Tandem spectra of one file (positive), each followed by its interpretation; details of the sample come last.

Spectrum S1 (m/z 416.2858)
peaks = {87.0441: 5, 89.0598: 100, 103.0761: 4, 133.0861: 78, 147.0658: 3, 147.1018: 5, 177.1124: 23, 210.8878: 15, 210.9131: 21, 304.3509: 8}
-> Ion C18H42NO9+, likely [M+NH4]+ of C18H38O9; structure open. (p = 0.79). Elutes at 1.6 min.
Peaks:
- 87.0441 C4H7O2+
- 89.0598 C4H9O2+
- 103.0761 C5H11O2+
- 133.0861 C6H13O3+
- 147.1018 C7H15O3+
- 177.1124 C8H17O4+
Ranked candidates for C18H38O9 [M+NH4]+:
- 3,6,9,12,15,18,21,24-octaoxahexacosan-1-ol, CCOCCOCCOCCOCCOCCOCCOCCOCCO, p=41%
- not listed, p=59%

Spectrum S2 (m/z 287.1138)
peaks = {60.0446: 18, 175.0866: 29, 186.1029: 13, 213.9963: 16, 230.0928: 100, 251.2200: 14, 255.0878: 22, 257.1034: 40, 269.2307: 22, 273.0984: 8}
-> Tentative formulas, best first: C14H15N4O3+, score 0.75. The first would be C14H14N4O3 as [M+H]+. Under C14H15N4O3+: main product ions: 273.0984 C13H13N4O3+, 257.1034 C13H13N4O2+, 255.0878 C13H11N4O2+, 230.0928 C12H12N3O2+, 186.1029 C11H12N3+, 175.0866 C10H11N2O+, 60.0446 C2H6NO+. Losses from the precursor: CH2O to 257.1034, CH4O to 255.0878. Elutes at 1.6 min.

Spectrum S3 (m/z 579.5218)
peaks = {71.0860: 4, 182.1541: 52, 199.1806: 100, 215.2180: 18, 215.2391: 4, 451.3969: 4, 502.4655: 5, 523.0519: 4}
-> Tentative formulas, best first: C37H68N2NaO+, score 0.33. Elutes at 1.6 min.

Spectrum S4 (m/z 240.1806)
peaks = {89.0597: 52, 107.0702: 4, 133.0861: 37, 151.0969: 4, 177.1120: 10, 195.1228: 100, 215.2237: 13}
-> Likely 3,6,9,12-Tetraoxatetradecan-1-ol, CCOCCOCCOCCOCCO (C10H22O5, [M+NH4]+). Likely class: Organooxygen compounds. (p = 0.73). Elutes at 1.7 min.
Peaks:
- 89.0597 C4H9O2+
- 151.0969 C6H15O4+ from *OCCOCCOCCO
- 177.1120 C8H17O4+
- 195.1228 C8H19O5+
Ranked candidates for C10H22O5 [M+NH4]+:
- 3,6,9,12-Tetraoxatetradecan-1-ol, CCOCCOCCOCCOCCO, p=73%
- not listed, p=27%

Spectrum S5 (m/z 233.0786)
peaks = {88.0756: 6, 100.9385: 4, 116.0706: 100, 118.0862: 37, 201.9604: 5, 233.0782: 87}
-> Small ions: 118.0862 C5H12NO2+, 116.0706 C5H10NO2+, 88.0756 C4H10NO+. Elutes at 1.7 min.

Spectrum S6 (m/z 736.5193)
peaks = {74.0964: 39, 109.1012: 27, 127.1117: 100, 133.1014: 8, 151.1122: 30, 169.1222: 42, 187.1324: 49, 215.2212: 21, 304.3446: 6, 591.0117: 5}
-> Tentative formulas, best first: C36H75NNaO12+, score 0.17; C38H74NO12+, score 0.11. Small ions: 151.1122 C10H15O+, 133.1014 C10H13+, 109.1012 C8H13+, 74.0964 C4H12N+. Elutes at 1.7 min.

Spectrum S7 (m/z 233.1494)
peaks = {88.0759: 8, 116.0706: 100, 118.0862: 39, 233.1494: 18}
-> Ion C10H21N2O4+, likely [M+H]+ of C10H20N2O4; structure open. (p = 0.73). Elutes at 1.7 min.
Peaks:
- 88.0759 C4H10NO+
- 116.0706 C5H10NO2+
- 118.0862 C5H12NO2+
- 233.1494 precursor
Ranked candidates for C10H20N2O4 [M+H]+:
- 2-[bis(2-hydroxyethyl)amino]-1-morpholin-4-ylethanone, O=C(CN(CCO)CCO)N1CCOCC1, p=18%
- OCCN1CCOC1C1OCCN1CCO, p=5%
- not listed, p=77%

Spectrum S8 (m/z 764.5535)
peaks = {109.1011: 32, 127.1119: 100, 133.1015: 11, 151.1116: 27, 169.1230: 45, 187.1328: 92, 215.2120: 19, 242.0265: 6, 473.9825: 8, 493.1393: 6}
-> Small ions: 169.1230 C10H17O2+, 133.1015 C10H13+, 127.1119 C8H15O+, 109.1011 C8H13+. Elutes at 1.7 min.

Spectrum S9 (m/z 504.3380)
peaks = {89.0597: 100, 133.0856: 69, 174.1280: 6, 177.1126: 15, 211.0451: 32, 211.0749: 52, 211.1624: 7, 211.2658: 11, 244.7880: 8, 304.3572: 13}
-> Ion C22H50NO11+, likely [M+NH4]+ of C22H46O11; structure open. Likely class: Organooxygen compounds. (p = 0.87). Elutes at 1.7 min.
Peaks:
- 89.0597 C4H9O2+
- 133.0856 C6H13O3+
- 174.1280 C12H16N+
- 177.1126 C8H17O4+
- 211.0451 C6H11O8+
- 211.0749 C14H11O2+
Ranked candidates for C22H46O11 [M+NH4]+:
- CCOCCOCCOCCOCCOCCOCCOCCOCCOCCOCCO, p=13%
- OCCOCCOCCOCCOCCCCOCCOCCOCCOCCOCCO, p=5%
- not listed, p=82%

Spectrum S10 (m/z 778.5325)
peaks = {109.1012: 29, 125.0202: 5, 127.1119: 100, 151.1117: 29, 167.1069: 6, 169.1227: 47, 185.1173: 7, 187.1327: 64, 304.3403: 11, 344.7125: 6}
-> Small ions: 169.1227 C10H17O2+, 151.1117 C10H15O+, 127.1119 C8H15O+, 109.1012 C8H13+. Elutes at 1.7 min.

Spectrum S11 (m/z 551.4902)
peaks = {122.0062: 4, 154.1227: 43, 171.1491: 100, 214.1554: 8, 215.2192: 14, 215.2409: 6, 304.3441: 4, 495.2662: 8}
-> Tentative formulas, best first: C32H63N4O3+, score 0.26. Small ions: 154.1227 C9H16NO+. Elutes at 1.8 min.

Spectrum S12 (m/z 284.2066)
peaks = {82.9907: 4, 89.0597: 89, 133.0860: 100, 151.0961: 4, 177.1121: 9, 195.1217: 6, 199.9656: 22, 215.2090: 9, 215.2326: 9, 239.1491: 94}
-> Tentatively 3,6,9,12,15-Pentaoxaheptadecan-1-ol, CCOCCOCCOCCOCCOCCO (C12H26O6, [M+NH4]+). (p = 0.53). Elutes at 1.8 min.
Peaks:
- 89.0597 C4H9O2+
- 133.0860 C6H13O3+
- 151.0961 C6H15O4+
- 239.1491 C10H23O6+
Ranked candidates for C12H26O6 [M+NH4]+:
- 3,6,9,12,15-Pentaoxaheptadecan-1-ol, CCOCCOCCOCCOCCOCCO, p=53%
- not listed, p=47%

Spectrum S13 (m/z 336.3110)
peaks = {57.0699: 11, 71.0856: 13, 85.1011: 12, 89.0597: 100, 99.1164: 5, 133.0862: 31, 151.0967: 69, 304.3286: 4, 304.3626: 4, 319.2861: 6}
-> Likely Triethylene Glycol Monododecyl Ether, CCCCCCCCCCCCOCCOCCOCCO or a close isomer (C18H38O4, [M+NH4]+). Likely class: Organooxygen compounds. (p = 0.71). Elutes at 1.8 min.
Peaks:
- 57.0699 C4H9+
- 71.0856 C5H11+
- 85.1011 C6H13+
- 99.1164 C7H15+
- 151.0967 C6H15O4+
Ranked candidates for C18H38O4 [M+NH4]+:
- Triethylene Glycol Monododecyl Ether, CCCCCCCCCCCCOCCOCCOCCO, p=71%
- 2-[2-[2-(10-methylundecoxy)ethoxy]ethoxy]ethanol, CC(C)CCCCCCCCCOCCOCCOCCO, p=6%
- 2-[2-[2-(3-methylundecoxy)ethoxy]ethoxy]ethanol, CCCCCCCCC(C)CCOCCOCCOCCO, p=5%
- 2-[2-[2-(9-methylundecoxy)ethoxy]ethoxy]ethanol, CCC(C)CCCCCCCCOCCOCCOCCO, p=4%
- 2-[2-[2-(5-methylundecoxy)ethoxy]ethoxy]ethanol, CCCCCCC(C)CCCCOCCOCCOCCO, p=3%
- not listed, p=11%

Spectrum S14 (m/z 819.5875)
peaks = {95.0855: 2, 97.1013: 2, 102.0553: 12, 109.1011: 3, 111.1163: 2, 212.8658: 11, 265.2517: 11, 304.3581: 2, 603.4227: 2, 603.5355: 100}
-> A weak lead: PS 37:2, C43H80NO10P, [M+NH4]+. This ion alone may not settle the call. (p = 0.55). Elutes at 1.9 min.
Peaks:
- 102.0553 C4H8NO2+
- 265.2517 C18H33O+

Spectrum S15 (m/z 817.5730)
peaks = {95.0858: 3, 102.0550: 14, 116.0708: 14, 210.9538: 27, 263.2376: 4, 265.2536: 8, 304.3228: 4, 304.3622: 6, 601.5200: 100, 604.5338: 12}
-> Small ions: 116.0708 C5H10NO2+, 102.0550 C4H8NO2+. Elutes at 1.9 min.

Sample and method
Sample origin: Komagataella phaffii
Mass spectrometer: Q Exactive HF
Material: yeast cells lipid extract
Method: 2D HILIC-RP LC-MS/MS, positive mode, Q Exactive HF, data-dependent
Dataset: Komagataella phaffii lipids 2D RP HILIC
Keywords: yeast, RP, HILIC, lipids
Repository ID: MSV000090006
